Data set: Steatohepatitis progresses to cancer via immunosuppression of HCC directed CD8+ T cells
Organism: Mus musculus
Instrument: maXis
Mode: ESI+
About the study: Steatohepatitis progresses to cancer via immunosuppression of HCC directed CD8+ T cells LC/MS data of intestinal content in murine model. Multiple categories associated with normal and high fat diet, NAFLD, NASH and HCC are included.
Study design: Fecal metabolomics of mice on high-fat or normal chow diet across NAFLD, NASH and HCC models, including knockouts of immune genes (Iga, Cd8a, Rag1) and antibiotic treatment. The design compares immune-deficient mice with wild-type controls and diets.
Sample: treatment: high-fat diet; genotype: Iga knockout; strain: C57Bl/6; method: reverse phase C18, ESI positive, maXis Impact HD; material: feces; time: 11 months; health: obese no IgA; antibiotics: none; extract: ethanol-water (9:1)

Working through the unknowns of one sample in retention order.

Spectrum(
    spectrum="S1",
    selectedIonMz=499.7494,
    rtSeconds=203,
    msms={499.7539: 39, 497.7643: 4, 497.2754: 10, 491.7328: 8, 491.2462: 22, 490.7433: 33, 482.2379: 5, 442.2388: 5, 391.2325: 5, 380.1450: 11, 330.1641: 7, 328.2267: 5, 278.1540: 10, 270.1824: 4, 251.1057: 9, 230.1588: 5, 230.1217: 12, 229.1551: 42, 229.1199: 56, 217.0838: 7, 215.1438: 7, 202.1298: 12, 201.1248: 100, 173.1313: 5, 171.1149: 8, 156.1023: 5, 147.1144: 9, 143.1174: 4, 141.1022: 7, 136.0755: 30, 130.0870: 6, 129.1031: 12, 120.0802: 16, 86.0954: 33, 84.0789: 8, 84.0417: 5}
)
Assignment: Fragments with one fitting formula: 156.1023 C8H14NO2+, 130.0870 C6H12NO2+, 129.1031 C6H13N2O+, 120.0802 C8H10N+.

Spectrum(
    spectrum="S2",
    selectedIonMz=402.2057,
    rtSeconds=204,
    msms={402.2029: (28, "precursor"), 400.2515: 29, 399.7230: 12, 359.1966: (12, "C20H27N2O4+"), 357.1520: 16, 353.7071: 11, 341.2140: 12, 314.1876: 14, 314.1606: 14, 287.1418: (75, "C19H17N3+•"), 287.0778: (12, "C15H13NO5+•"), 274.1241: (12, "C19H16NO+"), 272.1755: (21, "C16H22N3O+"), 269.1520: (14, "C16H19N3O+•"), 262.1541: (11, "C14H20N3O2+"), 259.1394: 16, 241.1424: 11, 201.1422: 13, 186.1240: (24, "C8H16N3O2+"), 175.1185: 15, 173.1310: 12, 157.0964: (18, "C7H13N2O2+"), 147.1140: 19, 140.0712: (63, "C7H10NO2+"), 136.0763: (19, "C8H10NO+"), 132.1026: (14, "C6H14NO2+"), 130.1089: 12, 121.0863: 12, 120.0805: (46, "C8H10N+"), 116.0702: (46, "C5H10NO2+"), 112.1115: (26, "C7H14N+"), 112.0755: (15, "C6H10NO+"), 110.0692: 16, 104.0513: 14, 86.0965: (100, "C5H12N+"), 84.0792: 15}
)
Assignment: Ion C21H28N3O5+, likely [M+H]+ of C21H27N3O5; structure open. This scan alone may not settle the call. Confidence 0.76.

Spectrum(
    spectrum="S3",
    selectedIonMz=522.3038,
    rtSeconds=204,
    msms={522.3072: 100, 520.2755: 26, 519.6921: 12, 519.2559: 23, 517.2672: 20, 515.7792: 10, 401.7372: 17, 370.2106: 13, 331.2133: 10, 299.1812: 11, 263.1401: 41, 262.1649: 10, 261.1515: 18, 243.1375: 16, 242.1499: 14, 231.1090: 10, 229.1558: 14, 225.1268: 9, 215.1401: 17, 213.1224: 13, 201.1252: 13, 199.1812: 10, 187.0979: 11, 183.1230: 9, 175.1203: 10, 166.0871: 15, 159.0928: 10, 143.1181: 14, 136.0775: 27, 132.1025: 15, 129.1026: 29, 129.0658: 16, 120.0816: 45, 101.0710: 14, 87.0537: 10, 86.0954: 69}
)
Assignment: Fragments with one fitting formula: 166.0871 C9H12NO2+, 143.1181 C7H15N2O+, 132.1025 C6H14NO2+, 129.1026 C6H13N2O+, 129.0658 C5H9N2O2+, 120.0816 C8H10N+, 101.0710 C4H9N2O+.

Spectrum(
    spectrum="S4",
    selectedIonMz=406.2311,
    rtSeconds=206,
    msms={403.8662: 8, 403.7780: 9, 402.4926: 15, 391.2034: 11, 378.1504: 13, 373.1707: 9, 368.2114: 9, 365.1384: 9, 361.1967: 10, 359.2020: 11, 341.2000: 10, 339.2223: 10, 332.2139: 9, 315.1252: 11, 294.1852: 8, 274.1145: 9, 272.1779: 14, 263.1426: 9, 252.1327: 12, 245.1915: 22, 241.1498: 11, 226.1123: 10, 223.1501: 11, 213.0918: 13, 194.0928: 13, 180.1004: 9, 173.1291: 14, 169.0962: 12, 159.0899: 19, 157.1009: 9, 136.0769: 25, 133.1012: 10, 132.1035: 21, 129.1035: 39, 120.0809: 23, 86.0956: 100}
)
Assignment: Fragments with one fitting formula: 157.1009 C12H13+, 133.1012 C10H13+, 120.0809 C8H10N+, 86.0956 C5H12N+.

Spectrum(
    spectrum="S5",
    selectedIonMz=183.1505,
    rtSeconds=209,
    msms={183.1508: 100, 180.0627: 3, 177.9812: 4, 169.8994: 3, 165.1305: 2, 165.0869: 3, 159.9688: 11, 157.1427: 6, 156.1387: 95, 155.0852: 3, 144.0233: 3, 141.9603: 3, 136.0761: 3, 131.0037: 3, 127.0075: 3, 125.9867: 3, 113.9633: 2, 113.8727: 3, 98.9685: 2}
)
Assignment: Neutral losses: HCN to 156.1387. Fragments with one fitting formula: 156.1387 C9H18NO+.

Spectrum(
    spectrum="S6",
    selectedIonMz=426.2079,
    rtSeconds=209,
    msms={426.2093: (5, "precursor"), 424.2799: 3, 424.2333: 3, 424.1784: 3, 423.7729: 4, 410.2920: 3, 389.2655: 3, 379.2113: 5, 371.2492: 5, 306.1930: (13, "C17H26N2O3+•"), 305.1888: (24, "C14H29N2O3S+"), 289.1833: 3, 277.1058: 3, 253.1696: (5, "C17H21N2+"), 247.1371: 4, 245.1882: 6, 215.1452: 6, 202.1246: 3, 199.1856: 5, 197.1299: 7, 194.0910: 4, 187.0895: 3, 183.1157: 3, 181.1047: 12, 180.1023: (100, "C10H14NO2+"), 177.1058: (4, "C7H17N2OS+"), 171.1183: 4, 166.0877: 5, 157.1355: 4, 134.0963: 3, 132.0903: 3, 129.1032: (7, "C6H13N2O+"), 120.0807: (10, "C8H10N+"), 116.0702: 4, 102.0549: (5, "C4H8NO2+"), 86.0960: (15, "C5H12N+")}
)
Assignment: Ion formula probably C20H32N3O5S+. Confidence 0.54.

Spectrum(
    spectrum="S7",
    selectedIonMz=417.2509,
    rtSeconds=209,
    msms={417.2503: (71, "precursor"), 415.2959: 15, 415.2303: 18, 415.1525: 8, 400.2203: 17, 287.1593: 9, 286.1567: 100, 284.2004: (9, "C19H26NO+"), 269.1337: 7, 263.1359: 6, 259.1648: 14, 258.1606: (68, "C15H20N3O+"), 245.1891: (8, "C17H25O+"), 241.1364: 27, 233.1590: 6, 231.1709: (15, "C11H23N2O3+"), 229.1494: 6, 213.1377: (9, "C14H17N2+"), 205.1010: (8, "C16H13+"), 201.1249: 8, 187.0898: 11, 186.1281: (22, "C13H16N+"), 170.0597: (26, "C11H8NO+"), 160.0972: 7, 159.0927: (59, "C10H11N2+"), 144.0815: (18, "C10H10N+"), 142.0651: (7, "C10H8N+"), 133.0848: 5, 132.1022: (7, "C6H14NO2+"), 132.0811: (18, "C9H10N+"), 130.0652: (26, "C9H8N+"), 120.0807: (22, "C8H10N+"), 115.0537: (9, "C9H7+"), 110.0734: 8, 101.0692: 7, 86.0951: 39}
)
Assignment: Tentatively CCC(C)C(NC(=O)C(NC(=O)C(N)Cc1c[nH]c2ccccc12)C(C)C)C(=O)O or a related isomer (C22H32N4O4, [M+H]+). Confidence 0.51.
Possible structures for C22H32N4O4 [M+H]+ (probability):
- 0.14 CC(C)CC(NC(=O)C(NC(=O)C(N)Cc1c[nH]c2ccccc12)C(C)C)C(=O)O
- 0.10 CCC(C)C(NC(=O)C(NC(=O)C(N)Cc1c[nH]c2ccccc12)C(C)C)C(=O)O
- 0.76 other

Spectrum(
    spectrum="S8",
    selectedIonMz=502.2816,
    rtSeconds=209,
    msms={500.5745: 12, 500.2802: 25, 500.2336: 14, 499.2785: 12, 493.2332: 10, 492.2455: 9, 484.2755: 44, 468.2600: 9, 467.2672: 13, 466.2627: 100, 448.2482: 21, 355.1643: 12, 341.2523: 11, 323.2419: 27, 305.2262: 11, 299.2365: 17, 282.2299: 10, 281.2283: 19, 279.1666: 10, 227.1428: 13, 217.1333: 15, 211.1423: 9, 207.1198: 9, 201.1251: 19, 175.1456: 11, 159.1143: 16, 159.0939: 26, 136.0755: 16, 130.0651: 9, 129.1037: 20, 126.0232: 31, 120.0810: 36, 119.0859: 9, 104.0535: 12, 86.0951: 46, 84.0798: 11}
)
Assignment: Neutral losses: 3 H2O to 448.2482. Fragments with one fitting formula: 130.0651 C9H8N+, 120.0810 C8H10N+, 119.0859 C9H11+.

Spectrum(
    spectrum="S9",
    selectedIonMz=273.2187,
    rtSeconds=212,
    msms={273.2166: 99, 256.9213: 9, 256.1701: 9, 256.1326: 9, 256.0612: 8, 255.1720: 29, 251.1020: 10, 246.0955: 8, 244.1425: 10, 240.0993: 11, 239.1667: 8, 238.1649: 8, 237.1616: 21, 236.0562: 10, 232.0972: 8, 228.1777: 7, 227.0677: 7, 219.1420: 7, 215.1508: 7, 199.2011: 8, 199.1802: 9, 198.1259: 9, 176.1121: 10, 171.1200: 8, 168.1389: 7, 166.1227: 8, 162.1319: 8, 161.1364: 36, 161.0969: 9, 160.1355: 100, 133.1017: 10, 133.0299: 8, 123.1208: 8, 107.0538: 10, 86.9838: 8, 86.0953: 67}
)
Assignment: Composition C14H29N2O3+; not identified further. This scan alone may not settle the call. Some main peaks are unassigned, so the spectrum may be mixed.

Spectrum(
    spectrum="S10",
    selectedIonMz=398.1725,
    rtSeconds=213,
    msms={398.1690: (89, "precursor"), 396.2249: 10, 391.6753: 5, 391.2561: 5, 391.1638: 5, 390.1725: 5, 386.7024: 5, 374.8088: 5, 312.1501: 5, 301.1504: 7, 284.1109: 16, 283.1112: (27, "C19H13N3+•"), 259.1246: 5, 256.1230: 6, 255.1148: 52, 255.0893: 7, 252.1372: (5, "C17H18NO+"), 229.1609: 7, 228.1197: 17, 227.1186: (100, "C14H15N2O+"), 223.1119: (6, "C16H15O+"), 215.1386: 6, 214.1302: 7, 213.1235: (29, "C10H17N2O3+"), 209.1113: 6, 201.1293: 9, 199.1824: 6, 197.1301: 5, 170.0673: 4, 159.0910: (8, "C10H11N2+"), 158.0646: 11, 141.0685: 9, 136.0763: (5, "C8H10NO+"), 130.0666: 16, 120.0777: 19, 86.0950: 18}
)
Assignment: Ion C21H24N3O5+, likely [M+H]+ of C21H23N3O5; structure open. Likely class: Carboxylic acids and derivatives. This scan alone may not settle the call. Confidence 0.88.

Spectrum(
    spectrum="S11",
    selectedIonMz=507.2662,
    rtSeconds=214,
    msms={507.2658: (100, "precursor"), 505.7429: 4, 505.2912: 11, 505.2392: 4, 504.7951: 4, 504.7648: 4, 504.2787: 4, 504.2432: 4, 500.4964: 4, 499.2751: 3, 416.2094: 3, 410.2148: 3, 385.6729: 5, 376.1741: (10, "C24H26NOS+"), 361.1530: (4, "C14H25N4O5S+"), 280.1755: 4, 279.1726: (19, "C12H27N2O3S+"), 279.1230: (8, "C15H19O5+"), 251.1239: 9, 229.1020: (22, "C18H13+"), 228.1345: (5, "C10H18N3O3+"), 226.1255: (4, "C12H20NOS+"), 203.1078: (5, "C13H15O2+"), 202.1054: 6, 201.1074: 33, 200.1418: 4, 171.1531: 4, 159.0927: (5, "C10H11N2+"), 153.1023: (22, "C8H13N2O+"), 136.0769: 11, 132.0803: (3, "C9H10N+"), 129.1040: 4, 120.0808: (24, "C8H10N+"), 110.0716: (5, "C5H8N3+"), 86.0954: 23, 84.0805: (3, "C5H10N+")}
)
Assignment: Ion formula probably C25H39N4O5S+. This scan alone may not settle the call. Confidence 0.74.

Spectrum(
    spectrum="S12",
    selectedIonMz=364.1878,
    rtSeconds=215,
    msms={364.1890: (98, "precursor"), 362.2493: 14, 356.1082: 9, 348.1779: 11, 347.1910: 11, 337.2002: 12, 336.1917: (100, "C17H26N3O4+"), 320.2084: 17, 309.2100: 18, 305.1684: 8, 301.2143: 8, 292.1950: 26, 275.1646: (10, "C17H23O3+"), 274.2062: 12, 267.1327: (18, "C13H19N2O4+"), 240.0846: 12, 239.1392: (22, "C12H19N2O3+"), 230.0959: (8, "C17H12N+"), 223.1474: (16, "C17H19+"), 221.1344: 13, 214.1011: 9, 211.1470: (10, "C16H19+"), 210.1098: 11, 207.1040: 10, 196.1242: 9, 193.1341: (13, "C11H17N2O+"), 183.0790: (28, "C11H9N3+•"), 180.1211: 9, 171.0778: 12, 165.0771: 10, 160.1342: (14, "C8H18NO2+"), 129.0988: 10, 128.0715: (16, "C6H10NO2+"), 120.0050: 10, 116.0705: (20, "C5H10NO2+"), 86.0944: 48}
)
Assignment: Ion formula probably C18H26N3O5+. This scan alone may not settle the call. Confidence 0.88.

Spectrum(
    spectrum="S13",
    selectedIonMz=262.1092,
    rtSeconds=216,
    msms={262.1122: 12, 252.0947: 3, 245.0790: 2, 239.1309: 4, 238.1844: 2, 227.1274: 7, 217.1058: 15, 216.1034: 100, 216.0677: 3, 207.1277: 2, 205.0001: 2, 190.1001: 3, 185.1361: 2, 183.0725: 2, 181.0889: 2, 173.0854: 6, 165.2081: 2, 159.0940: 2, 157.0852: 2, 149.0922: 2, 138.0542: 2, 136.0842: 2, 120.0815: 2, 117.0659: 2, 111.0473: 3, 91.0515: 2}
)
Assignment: Composition C14H16NO4+; not identified further. This scan alone may not settle the call.

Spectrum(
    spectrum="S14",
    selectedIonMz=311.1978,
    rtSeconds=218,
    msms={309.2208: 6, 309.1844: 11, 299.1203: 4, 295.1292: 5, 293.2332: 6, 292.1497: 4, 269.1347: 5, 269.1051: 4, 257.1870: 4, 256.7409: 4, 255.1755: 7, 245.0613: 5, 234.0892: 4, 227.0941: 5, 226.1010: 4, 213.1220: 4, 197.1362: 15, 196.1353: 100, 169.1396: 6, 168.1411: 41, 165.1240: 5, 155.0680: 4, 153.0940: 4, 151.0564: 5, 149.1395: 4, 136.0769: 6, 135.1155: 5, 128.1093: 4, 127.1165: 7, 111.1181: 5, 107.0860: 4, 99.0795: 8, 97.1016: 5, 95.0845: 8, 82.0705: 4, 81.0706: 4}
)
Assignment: Ion formula probably C16H27N2O4+. Some main peaks are unassigned, so the spectrum may be mixed.

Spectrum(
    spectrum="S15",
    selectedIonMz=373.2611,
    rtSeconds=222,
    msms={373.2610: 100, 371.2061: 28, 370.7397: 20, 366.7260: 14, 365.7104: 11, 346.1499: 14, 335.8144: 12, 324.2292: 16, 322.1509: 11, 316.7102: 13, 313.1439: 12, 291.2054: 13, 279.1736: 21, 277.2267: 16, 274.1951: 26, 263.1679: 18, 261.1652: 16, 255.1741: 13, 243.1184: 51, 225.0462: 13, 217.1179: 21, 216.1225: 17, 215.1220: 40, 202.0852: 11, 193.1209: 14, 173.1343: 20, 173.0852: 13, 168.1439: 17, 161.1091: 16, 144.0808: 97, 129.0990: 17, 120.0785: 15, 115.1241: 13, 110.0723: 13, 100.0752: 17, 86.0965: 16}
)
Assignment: Composition C21H33N4O2+; not identified further. This scan alone may not settle the call.

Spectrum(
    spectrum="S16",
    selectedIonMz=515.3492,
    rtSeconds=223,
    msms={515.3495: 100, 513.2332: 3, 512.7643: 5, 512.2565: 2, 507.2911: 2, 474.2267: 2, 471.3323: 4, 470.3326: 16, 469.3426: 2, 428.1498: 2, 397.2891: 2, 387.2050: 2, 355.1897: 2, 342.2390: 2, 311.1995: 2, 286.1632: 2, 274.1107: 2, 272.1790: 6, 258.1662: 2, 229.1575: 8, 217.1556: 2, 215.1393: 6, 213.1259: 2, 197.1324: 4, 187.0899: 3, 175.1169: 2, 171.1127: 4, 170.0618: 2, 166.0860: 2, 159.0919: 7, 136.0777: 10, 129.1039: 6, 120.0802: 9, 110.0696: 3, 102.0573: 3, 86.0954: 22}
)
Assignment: Fragments with one fitting formula: 159.0919 C10H11N2+, 120.0802 C8H10N+.
